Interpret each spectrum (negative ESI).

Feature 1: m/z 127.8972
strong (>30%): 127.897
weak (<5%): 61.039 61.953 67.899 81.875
Likely inorganic or metal-containing ion. It comes off at 1.5 min.

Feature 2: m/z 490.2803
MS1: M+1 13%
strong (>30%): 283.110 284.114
No formula scored well. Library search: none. It comes off at 2.1 min.

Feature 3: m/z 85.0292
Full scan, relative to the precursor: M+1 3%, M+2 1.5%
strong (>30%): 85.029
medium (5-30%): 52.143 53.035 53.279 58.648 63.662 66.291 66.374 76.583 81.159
Best ion formula, uncertain: C4H5O2-. Possibly formed in the source. It comes off at 3.6 min.

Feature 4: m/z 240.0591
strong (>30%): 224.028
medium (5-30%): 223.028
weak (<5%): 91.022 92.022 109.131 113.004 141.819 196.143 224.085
Ranked ion formulas (unconfirmed): C15H11ClN- (48% of fragment height). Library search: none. It comes off at 4.0 min.

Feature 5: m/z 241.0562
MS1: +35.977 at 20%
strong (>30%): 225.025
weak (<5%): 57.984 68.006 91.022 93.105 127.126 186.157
Ranked ion formulas (unconfirmed): C13H15Cl2- (49% of fragment height). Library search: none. It comes off at 4.0 min.

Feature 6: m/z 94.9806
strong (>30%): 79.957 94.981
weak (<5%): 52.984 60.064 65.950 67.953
Best ion formula, uncertain: CH3O3S-. It comes off at 4.3 min.
Ranked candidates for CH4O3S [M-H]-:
- Methanesulfonic acid, CS(=O)(=O)O 0.46
- none of these 0.54

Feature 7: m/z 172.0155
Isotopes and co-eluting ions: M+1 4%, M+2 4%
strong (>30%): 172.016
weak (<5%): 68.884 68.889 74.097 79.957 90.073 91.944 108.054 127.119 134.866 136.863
Composition C7H7O3S-; not identified further. The selected precursor is its M+1 isotope peak. It comes off at 4.6 min.

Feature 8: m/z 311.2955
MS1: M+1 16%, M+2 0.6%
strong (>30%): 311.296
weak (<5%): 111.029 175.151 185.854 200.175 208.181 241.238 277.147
Likely formula C20H40O2 ([M-H]-, ion C20H39O2-). It comes off at 4.7 min.

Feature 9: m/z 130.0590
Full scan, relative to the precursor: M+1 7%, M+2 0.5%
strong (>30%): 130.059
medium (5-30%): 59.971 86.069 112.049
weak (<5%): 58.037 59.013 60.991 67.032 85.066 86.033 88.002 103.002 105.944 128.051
Best ion formula, uncertain: C6H9O3-. The selected precursor is its M+1 isotope peak. It comes off at 5.2 min.

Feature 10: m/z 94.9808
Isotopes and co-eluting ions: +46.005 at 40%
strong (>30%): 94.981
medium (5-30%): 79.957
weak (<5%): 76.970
[M-H]- of CH4O3S; a weak lead is Methanesulfonic acid, CS(=O)(=O)O or something close to it. It comes off at 7.8 min.
Annotated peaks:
- m/z 94.981 precursor
- m/z 76.970 CHO2S-
Ranked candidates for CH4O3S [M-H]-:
- Methanesulfonic acid, CS(=O)(=O)O 0.48
- none of these 0.52

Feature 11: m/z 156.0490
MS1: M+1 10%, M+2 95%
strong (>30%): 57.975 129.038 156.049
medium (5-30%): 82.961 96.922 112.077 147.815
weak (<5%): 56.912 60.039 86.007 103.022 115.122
Likely formula C7H11NOS ([M-H]-, ion C7H10NOS-). It comes off at 8.5 min.
Annotated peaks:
- m/z 156.049 precursor
- m/z 129.038 C6H9OS-
- m/z 112.077 C6H10NO-
- m/z 103.022 C4H7OS-
- m/z 86.007 C3H4NS-
- m/z 57.975 CNS-

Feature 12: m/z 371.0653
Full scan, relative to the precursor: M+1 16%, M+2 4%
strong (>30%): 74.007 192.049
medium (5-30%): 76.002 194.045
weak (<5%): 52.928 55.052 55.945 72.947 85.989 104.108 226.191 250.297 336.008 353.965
[M+Cl]- of C16H18N2O4S; probably Penicillin G, CC1(C)SC2C(NC(=O)Cc3ccccc3)C(=O)N2C1C(=O)O or a near isomer. The selected precursor is its M+2 isotope peak. It comes off at 9.3 min.

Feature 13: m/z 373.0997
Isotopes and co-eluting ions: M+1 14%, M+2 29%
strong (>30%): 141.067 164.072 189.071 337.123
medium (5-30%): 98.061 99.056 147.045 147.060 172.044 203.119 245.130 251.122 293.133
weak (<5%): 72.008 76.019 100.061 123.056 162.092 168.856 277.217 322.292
[M+Cl]- of C16H22N2O4S; probably N-acetyl-methionyl-phenylalanine, CSCCC(NC(C)=O)C(=O)NC(Cc1ccccc1)C(=O)O or a near isomer. It comes off at 9.8 min.
Annotated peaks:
- m/z 337.123 C16H21N2O4S-
- m/z 293.133 C15H21N2O2S-
- m/z 251.122 C13H19N2OS-
- m/z 245.130 C14H17N2O2-
- m/z 203.119 C12H15N2O-
- m/z 172.044 C7H10NO2S-
- m/z 164.072 C9H10NO2-
- m/z 162.092 C10H12NO-
- m/z 147.060 C5H11N2OS-
- m/z 147.045 C9H7O2-
- m/z 141.067 C6H9N2O2-
- m/z 99.056 C4H7N2O-
- m/z 98.061 C5H8NO-
Ranked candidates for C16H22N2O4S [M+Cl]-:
- N-acetyl-methionyl-phenylalanine, CSCCC(NC(C)=O)C(=O)NC(Cc1ccccc1)C(=O)O 0.71
- none of these 0.29

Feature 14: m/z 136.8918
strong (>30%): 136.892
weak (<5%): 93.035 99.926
Likely inorganic or metal-containing ion. A better scan would help confirm this. It comes off at 10.5 min.

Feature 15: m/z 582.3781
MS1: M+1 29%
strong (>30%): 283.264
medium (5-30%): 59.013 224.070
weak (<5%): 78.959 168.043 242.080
A weak lead: LPC 18:0, C26H54NO7P, [M+CH3COO]-. It comes off at 10.9 min.
Annotated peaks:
- m/z 283.264 C18H35O2-
- m/z 224.070 C7H15NO5P-
- m/z 59.013 C2H3O2-

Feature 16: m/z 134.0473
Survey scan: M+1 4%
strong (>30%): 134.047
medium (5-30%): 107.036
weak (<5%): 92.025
Likely Adenine, Nc1nc[nH]c2ncnc1-2 (C5H5N5, [M-H]-). It comes off at 11.7 min.
Annotated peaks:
- m/z 134.047 precursor
- m/z 107.036 C4H3N4-
- m/z 92.025 C4H2N3-
Ranked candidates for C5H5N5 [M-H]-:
- Adenine, Nc1nc[nH]c2ncnc1-2 0.80
- 3H-imidazo[4,5-b]pyrazin-5-amine, Nc1cnc2nc[nH]c2n1 0.04
- 2-Aminopurine, Nc1ncc2[nH]cnc2n1 0.04
- none of these 0.12

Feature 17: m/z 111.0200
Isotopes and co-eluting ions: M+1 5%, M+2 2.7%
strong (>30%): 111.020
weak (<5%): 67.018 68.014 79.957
Likely formula C4H4N2O2 ([M-H]-, ion C4H3N2O2-). It comes off at 11.9 min.

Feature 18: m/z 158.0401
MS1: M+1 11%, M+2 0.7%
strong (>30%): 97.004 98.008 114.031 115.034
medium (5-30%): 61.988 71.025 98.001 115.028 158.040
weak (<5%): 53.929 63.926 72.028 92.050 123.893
Composition C4H5N4O3-; not identified further. The selected precursor is its M+1 isotope peak. It comes off at 12.7 min.

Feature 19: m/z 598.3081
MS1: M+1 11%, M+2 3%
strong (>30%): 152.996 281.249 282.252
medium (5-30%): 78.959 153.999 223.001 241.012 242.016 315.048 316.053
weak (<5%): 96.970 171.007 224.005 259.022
Lipid LPI 18:1 (C27H51O12P, [M-H]-); chains and positions are not fixed. The selected precursor is its M+1 isotope peak. It comes off at 12.7 min.

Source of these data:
Organism or sample type: Mus musculus
Instrument: Thermo Exactive Plus Orbitrap
Sample metadata: genotype: wild type; material: bone marrow-derived macrophages; method: HILIC, negative mode; treatment: cystine starvation; time: 9 h; chromatography: HILIC; XBridge BEH Amide (150 x 2.1mm, 2.5um)
Title: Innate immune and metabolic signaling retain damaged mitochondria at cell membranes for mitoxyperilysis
